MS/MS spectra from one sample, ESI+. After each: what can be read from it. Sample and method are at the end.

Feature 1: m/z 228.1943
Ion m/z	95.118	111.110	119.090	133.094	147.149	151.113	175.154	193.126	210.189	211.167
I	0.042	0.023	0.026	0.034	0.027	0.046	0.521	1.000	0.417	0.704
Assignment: Composition C13H26NO2+; not identified further. This scan alone may not settle the call. Some main peaks are unassigned, so the spectrum may be mixed. Retention 669 s.

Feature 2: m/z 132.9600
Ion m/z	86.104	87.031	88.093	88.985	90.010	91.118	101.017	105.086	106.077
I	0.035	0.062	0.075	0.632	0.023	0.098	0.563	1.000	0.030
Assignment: Reads as inorganic or metal-containing ion. This scan alone may not settle the call. Retention 657 s.

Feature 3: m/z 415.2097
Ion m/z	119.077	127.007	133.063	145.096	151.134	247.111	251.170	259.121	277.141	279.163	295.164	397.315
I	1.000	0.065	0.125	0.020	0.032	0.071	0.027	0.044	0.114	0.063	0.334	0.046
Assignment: Tentative composition C24H31O6+. This scan alone may not settle the call. Some main peaks are unassigned, so the spectrum may be mixed. Retention 689 s.

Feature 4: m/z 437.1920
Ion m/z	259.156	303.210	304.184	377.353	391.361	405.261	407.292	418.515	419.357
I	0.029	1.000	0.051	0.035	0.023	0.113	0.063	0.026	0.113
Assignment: Tentative composition C24H30NaO6+. Another ion of the same compound would help confirm this. Retention 694 s.

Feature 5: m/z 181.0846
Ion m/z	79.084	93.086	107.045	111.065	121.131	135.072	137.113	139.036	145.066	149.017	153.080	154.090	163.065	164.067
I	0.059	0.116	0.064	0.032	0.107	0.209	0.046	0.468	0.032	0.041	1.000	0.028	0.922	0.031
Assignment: Tentative composition C10H13O3+. This scan alone may not settle the call. Some main peaks are unassigned, so the spectrum may be mixed. Retention 672 s.

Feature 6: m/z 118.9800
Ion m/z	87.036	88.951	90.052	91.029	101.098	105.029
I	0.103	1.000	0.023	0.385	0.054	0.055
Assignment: Reads as inorganic or metal-containing ion. This scan alone may not settle the call. Retention 625 s.

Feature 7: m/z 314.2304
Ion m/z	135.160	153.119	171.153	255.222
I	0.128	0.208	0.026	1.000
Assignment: Tentative composition C17H32NO4+. This scan alone may not settle the call. Some main peaks are unassigned, so the spectrum may be mixed. Retention 642 s.

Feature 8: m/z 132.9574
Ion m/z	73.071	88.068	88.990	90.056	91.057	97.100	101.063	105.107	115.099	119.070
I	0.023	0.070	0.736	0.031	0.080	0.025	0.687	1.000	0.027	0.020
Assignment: Reads as inorganic or metal-containing ion. This scan alone may not settle the call. Retention 641 s.

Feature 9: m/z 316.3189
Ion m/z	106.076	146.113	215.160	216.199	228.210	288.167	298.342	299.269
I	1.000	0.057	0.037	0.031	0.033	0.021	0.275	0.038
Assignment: Tentative composition C19H42NO2+. This scan alone may not settle the call. Some main peaks are unassigned, so the spectrum may be mixed. Retention 673 s.

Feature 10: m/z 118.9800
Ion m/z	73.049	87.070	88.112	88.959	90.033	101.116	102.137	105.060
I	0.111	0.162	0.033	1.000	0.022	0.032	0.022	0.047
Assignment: Reads as inorganic or metal-containing ion. This scan alone may not settle the call. Retention 652 s.

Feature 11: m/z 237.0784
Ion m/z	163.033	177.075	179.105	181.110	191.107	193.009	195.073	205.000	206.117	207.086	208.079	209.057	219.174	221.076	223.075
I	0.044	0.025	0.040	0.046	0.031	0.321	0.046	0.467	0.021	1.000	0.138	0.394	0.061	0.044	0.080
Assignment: Reads as siloxane background ion. This scan alone may not settle the call. Retention 685 s.

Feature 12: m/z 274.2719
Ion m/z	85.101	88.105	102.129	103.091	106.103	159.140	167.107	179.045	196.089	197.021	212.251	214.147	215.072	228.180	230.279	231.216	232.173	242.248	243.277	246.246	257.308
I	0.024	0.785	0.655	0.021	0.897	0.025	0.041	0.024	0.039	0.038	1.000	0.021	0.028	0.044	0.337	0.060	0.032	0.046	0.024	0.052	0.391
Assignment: Tentative composition C16H36NO2+. This scan alone may not settle the call. Retention 662 s.

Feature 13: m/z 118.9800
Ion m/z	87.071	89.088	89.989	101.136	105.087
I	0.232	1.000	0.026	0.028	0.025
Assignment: Reads as inorganic or metal-containing ion. This scan alone may not settle the call. Retention 682 s.

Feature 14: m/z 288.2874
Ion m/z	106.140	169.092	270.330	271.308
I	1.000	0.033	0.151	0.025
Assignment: Tentative composition C17H38NO2+. This scan alone may not settle the call. Some main peaks are unassigned, so the spectrum may be mixed. Retention 658 s.

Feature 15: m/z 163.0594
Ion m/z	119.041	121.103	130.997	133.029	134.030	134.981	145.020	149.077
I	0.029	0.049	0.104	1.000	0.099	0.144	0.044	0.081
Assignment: Tentative composition C6H11O5+. This scan alone may not settle the call. Some main peaks are unassigned, so the spectrum may be mixed. Retention 649 s.

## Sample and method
Acquired on: LTQ Orbitrap Velos (Thermo Scientific)
Run type: pooled QC
Title: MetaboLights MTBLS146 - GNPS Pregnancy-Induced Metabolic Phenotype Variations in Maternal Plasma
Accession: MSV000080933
